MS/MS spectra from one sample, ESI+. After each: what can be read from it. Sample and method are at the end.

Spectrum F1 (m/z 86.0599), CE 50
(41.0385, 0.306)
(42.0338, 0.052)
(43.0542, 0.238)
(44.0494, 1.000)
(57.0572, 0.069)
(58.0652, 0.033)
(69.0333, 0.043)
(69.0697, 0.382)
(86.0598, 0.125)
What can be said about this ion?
Likely formula C4H7NO ([M+H]+, ion C4H8NO+). Confidence 0.90. The spectrum may be mixed. It comes off at 0.3 min.
Peak assignments: 86.0598 = C4H8NO+ precursor | 69.0333 = C4H5O+ (NH3 lost) | 44.0494 = C2H6N+ (C2H2O lost) | 43.0542 = C3H7+ (HNCO lost) | 42.0338 = C2H4N+ (C2H4O lost) | 41.0385 = C3H5+ (CH3NO lost)
Candidates for C4H7NO [M+H]+, with the chance of each: pyrrolidin-3-one, O=C1CCNC1: 0.10 | 2-methylazetidin-3-one, CC1NCC1=O: 0.03 | other: 0.87

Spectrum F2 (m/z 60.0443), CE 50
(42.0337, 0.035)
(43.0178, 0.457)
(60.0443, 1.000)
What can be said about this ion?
The ion is C2H6NO+. Confidence 1.00. It comes off at 0.3 min.
Peak assignments: 60.0443 = C2H6NO+ precursor | 43.0178 = C2H3O+ (NH3 lost) | 42.0337 = C2H4N+ (H2O lost)

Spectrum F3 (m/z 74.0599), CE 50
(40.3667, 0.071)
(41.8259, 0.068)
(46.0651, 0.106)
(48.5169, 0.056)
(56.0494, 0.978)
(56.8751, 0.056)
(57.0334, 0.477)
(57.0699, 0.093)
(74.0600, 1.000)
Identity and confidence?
Likely formula C3H7NO ([M+H]+, ion C3H8NO+). Confidence 0.89. It comes off at 0.3 min.
Peak assignments: 74.0600 = C3H8NO+ precursor | 57.0334 = C3H5O+ (NH3 lost) | 56.0494 = C3H6N+ (H2O lost) | 46.0651 = C2H8N+ (CO lost)
Candidates for C3H7NO [M+H]+, with the chance of each: Aminoacetone, CC(=O)CN: 0.39 | Propanamide, CCC(N)=O: 0.09 | 2-aminoprop-2-en-1-ol, C=C(N)CO: 0.03 | other: 0.49

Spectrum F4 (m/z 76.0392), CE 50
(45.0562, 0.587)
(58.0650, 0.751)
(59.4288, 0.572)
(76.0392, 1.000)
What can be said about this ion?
Ion formula probably C2H6NO2+. A better scan would help confirm this. It comes off at 0.3 min.

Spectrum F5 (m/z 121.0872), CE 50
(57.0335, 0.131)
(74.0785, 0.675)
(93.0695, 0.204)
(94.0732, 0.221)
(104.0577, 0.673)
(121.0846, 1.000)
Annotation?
Fragments with one fitting formula: 93.0695 C7H9+. The spectrum may be mixed. It comes off at 0.3 min.

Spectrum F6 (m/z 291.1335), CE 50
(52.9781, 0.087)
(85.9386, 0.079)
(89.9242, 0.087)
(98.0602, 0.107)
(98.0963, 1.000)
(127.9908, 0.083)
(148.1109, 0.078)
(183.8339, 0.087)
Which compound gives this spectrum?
Ion formula probably C15H19N2O4+. Confidence 0.52. The spectrum may be mixed. It comes off at 0.3 min.
Peak assignments: 98.0963 = C6H12N+ (C9H7NO4 lost) | 98.0602 = C5H8NO+ (C10H11NO3 lost)

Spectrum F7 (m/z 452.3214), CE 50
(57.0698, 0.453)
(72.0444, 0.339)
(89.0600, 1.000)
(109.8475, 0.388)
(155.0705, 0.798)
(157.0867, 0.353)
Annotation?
Ion formula probably C22H46NO8+. Confidence 0.73. It comes off at 0.3 min.
Peak assignments: 157.0867 = C8H13O3+ | 155.0705 = C8H11O3+ | 89.0600 = C4H9O2+ | 57.0698 = C4H9+

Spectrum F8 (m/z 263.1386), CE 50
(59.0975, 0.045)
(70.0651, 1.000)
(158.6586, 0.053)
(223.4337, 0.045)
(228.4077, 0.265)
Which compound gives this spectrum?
Likely formula C14H18N2O3 ([M+H]+, ion C14H19N2O3+). A better scan would help confirm this. Confidence 0.91. It comes off at 0.3 min.
Peak assignments: 70.0651 = C4H8N+ (C10H11NO3 lost)
Candidates for C14H18N2O3 [M+H]+, with the chance of each: Prolylyphenylalanine, O=C(O)C(Cc1ccccc1)NC(=O)C1CCCN1: 0.29 | other: 0.71

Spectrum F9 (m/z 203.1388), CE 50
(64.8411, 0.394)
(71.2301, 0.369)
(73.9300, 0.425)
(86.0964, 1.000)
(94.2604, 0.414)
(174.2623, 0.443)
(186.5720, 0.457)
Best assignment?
The ion is C9H19N2O3+. A better scan would help confirm this. Much of the strong signal is not assigned to this ion. It comes off at 0.3 min.

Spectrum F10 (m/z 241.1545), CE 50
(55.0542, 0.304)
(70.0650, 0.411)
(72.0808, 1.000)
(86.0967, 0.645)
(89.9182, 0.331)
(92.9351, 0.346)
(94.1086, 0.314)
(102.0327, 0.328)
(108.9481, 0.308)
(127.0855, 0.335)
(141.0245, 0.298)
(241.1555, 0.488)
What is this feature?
The ion is C12H21N2O3+. A better scan would help confirm this. Confidence 0.97. It comes off at 0.3 min.
Peak assignments: 241.1555 = C12H21N2O3+ precursor | 127.0855 = C6H11N2O+ (C6H10O2 lost) | 86.0967 = C5H12N+ (C7H9NO3 lost) | 72.0808 = C4H10N+ (C8H11NO3 lost) | 70.0650 = C4H8N+ (C8H13NO3 lost) | 55.0542 = C4H7+ (C8H14N2O3 lost)

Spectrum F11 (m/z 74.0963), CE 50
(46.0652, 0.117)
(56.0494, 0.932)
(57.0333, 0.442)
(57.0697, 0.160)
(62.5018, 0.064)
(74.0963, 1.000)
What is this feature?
Likely formula C4H11N ([M+H]+, ion C4H12N+). The spectrum may be mixed. It comes off at 0.3 min.

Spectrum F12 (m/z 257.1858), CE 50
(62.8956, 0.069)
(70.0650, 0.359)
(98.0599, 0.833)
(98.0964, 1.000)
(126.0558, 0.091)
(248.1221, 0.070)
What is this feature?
Ion formula probably C13H25N2O3+. Confidence 0.83. The spectrum may be mixed. It comes off at 0.3 min.
Peak assignments: 98.0964 = C6H12N+ (C7H13NO3 lost) | 98.0599 = C5H8NO+ (C8H17NO2 lost) | 70.0650 = C4H8N+ (C9H17NO3 lost)

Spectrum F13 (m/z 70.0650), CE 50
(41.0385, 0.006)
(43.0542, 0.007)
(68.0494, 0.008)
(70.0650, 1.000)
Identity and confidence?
The ion is C4H8N+. Confidence 0.99. It comes off at 0.4 min.
Peak assignments: 70.0650 = C4H8N+ precursor | 43.0542 = C3H7+ (HCN lost) | 41.0385 = C3H5+ (CH3N lost)

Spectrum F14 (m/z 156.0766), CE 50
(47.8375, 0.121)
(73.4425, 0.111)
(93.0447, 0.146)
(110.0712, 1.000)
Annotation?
Tentatively histidine, NC(Cc1c[nH]cn1)C(=O)O or a related isomer (C6H9N3O2, [M+H]+). Class: Carboxylic acids and derivatives. Confidence 0.67. It comes off at 0.4 min.
Peak assignments: 110.0712 = C5H8N3+ (CH2O2 lost) | 93.0447 = C5H5N2+ (CH5NO2 lost)
Candidates for C6H9N3O2 [M+H]+, with the chance of each: histidine, NC(Cc1c[nH]cn1)C(=O)O: 0.38 | other: 0.62

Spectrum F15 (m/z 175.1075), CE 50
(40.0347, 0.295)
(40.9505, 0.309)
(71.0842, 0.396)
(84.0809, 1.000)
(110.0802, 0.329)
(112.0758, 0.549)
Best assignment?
Likely formula C7H14N2O3 ([M+H]+, ion C7H15N2O3+). Class: Carboxylic acids and derivatives. Confidence 0.90. It comes off at 0.4 min.
Peak assignments: 112.0758 = C6H10NO+ (CH5NO2 lost) | 84.0809 = C5H10N+ (C2H5NO3 lost)
Candidates for C7H14N2O3 [M+H]+, with the chance of each: N-epsilon-Formyl-L-lysine, NC(CCCCNC=O)C(=O)O: 0.27 | other: 0.73

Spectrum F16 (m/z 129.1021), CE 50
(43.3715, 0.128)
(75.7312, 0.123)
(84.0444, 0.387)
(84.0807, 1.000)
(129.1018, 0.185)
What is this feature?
Likely formula C6H12N2O ([M+H]+, ion C6H13N2O+). Confidence 0.70. It comes off at 0.4 min.
Peak assignments: 129.1018 = C6H13N2O+ precursor | 84.0807 = C5H10N+ (CH3NO lost) | 84.0444 = C4H6NO+ (C2H7N lost)

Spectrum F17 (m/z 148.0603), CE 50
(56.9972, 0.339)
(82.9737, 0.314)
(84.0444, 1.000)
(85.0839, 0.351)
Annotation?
Likely formula C5H9NO4 ([M+H]+, ion C5H10NO4+). Confidence 0.83. The spectrum may be mixed. It comes off at 0.4 min.
Peak assignments: 84.0444 = C4H6NO+ (CH2O2 + H2O lost) | 56.9972 = C2HO2+ (C3H9NO2 lost)
Candidates for C5H9NO4 [M+H]+, with the chance of each: glutamic acid, NC(CCC(=O)O)C(=O)O: 0.48 | 4-Hydroxyglutamate semialdehyde, NC(CC(O)C=O)C(=O)O: 0.04 | other: 0.48

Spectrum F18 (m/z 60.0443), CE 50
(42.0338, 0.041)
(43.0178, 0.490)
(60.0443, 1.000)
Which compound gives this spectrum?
The ion is C2H6NO+. Confidence 1.00. It comes off at 0.4 min.
Peak assignments: 60.0443 = C2H6NO+ precursor | 43.0178 = C2H3O+ (NH3 lost) | 42.0338 = C2H4N+ (H2O lost)

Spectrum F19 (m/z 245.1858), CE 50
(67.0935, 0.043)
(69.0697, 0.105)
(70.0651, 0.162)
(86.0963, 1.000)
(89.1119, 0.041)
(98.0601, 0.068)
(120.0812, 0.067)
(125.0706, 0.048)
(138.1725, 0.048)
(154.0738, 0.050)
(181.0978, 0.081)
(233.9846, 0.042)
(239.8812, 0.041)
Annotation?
Tentatively H-Leu-Ile-OH, CCC(C)C(NC(=O)C(N)CC(C)C)C(=O)O or a related isomer (C12H24N2O3, [M+H]+). Class: Carboxylic acids and derivatives. Confidence 0.56. It comes off at 0.4 min.
Peak assignments: 125.0706 = C6H9N2O+ (C6H16O2 lost) | 120.0812 = C8H10N+ (C4H15NO3 lost) | 98.0601 = C5H8NO+ (C7H17NO2 lost) | 86.0963 = C5H12N+ (C7H13NO3 lost) | 70.0651 = C4H8N+ (C8H17NO3 lost) | 69.0697 = C5H9+ (C7H16N2O3 lost)

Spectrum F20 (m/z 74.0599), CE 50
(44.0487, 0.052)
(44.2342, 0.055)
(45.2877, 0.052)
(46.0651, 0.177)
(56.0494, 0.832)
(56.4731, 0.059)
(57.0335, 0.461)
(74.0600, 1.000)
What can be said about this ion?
Likely formula C3H7NO ([M+H]+, ion C3H8NO+). Confidence 0.89. It comes off at 0.4 min.
Peak assignments: 74.0600 = C3H8NO+ precursor | 57.0335 = C3H5O+ (NH3 lost) | 56.0494 = C3H6N+ (H2O lost) | 46.0651 = C2H8N+ (CO lost) | 44.0487 = C2H6N+ (CH2O lost)
Candidates for C3H7NO [M+H]+, with the chance of each: Aminoacetone, CC(=O)CN: 0.39 | Propanamide, CCC(N)=O: 0.09 | 2-aminoprop-2-en-1-ol, C=C(N)CO: 0.03 | other: 0.49

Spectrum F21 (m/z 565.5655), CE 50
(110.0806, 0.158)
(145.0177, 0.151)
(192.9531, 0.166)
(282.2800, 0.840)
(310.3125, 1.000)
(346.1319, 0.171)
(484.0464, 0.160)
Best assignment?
The ion is C36H73N2O2+. A better scan would help confirm this. It comes off at 0.4 min.

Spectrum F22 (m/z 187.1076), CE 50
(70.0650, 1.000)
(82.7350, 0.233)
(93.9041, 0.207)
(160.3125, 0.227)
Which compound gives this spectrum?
Likely formula C8H14N2O3 ([M+H]+, ion C8H15N2O3+). A better scan would help confirm this. Confidence 0.78. It comes off at 0.4 min.
Peak assignments: 70.0650 = C4H8N+ (C4H7NO3 lost)
Candidates for C8H14N2O3 [M+H]+, with the chance of each: Alanyl-proline, CC(N)C(=O)N1CCCC1C(=O)O: 0.31 | Methyl prolylglycinate, COC(=O)CNC(=O)C1CCCN1: 0.04 | other: 0.65

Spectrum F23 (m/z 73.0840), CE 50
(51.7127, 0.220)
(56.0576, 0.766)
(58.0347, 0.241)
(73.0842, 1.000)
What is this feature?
The ion is C4H10N+. The selected precursor is its M+1 isotope peak. It comes off at 0.4 min.

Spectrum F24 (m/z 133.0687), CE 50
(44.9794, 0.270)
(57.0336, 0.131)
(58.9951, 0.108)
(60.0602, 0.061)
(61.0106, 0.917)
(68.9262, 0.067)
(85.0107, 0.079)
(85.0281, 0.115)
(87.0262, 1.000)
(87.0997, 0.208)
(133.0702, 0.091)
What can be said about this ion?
The ion is C5H10NO3+. The selected precursor is its M+1 isotope peak. The spectrum may be mixed. It comes off at 0.4 min.

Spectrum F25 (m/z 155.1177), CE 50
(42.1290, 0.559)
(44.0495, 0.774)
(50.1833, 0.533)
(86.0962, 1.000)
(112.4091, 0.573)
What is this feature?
Likely formula C8H14N2O ([M+H]+, ion C8H15N2O+). Confidence 0.90. It comes off at 0.4 min.
Peak assignments: 86.0962 = C5H12N+ (C3H3NO lost) | 44.0495 = C2H6N+ (C6H9NO lost)

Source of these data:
Organism: Escherichia coli
Instrument: Thermo Orbitrap Exploris 240
Treatment: untreated growth control
Time: 4 h
Material: culture supernatant
Strain: clinical isolate
Study: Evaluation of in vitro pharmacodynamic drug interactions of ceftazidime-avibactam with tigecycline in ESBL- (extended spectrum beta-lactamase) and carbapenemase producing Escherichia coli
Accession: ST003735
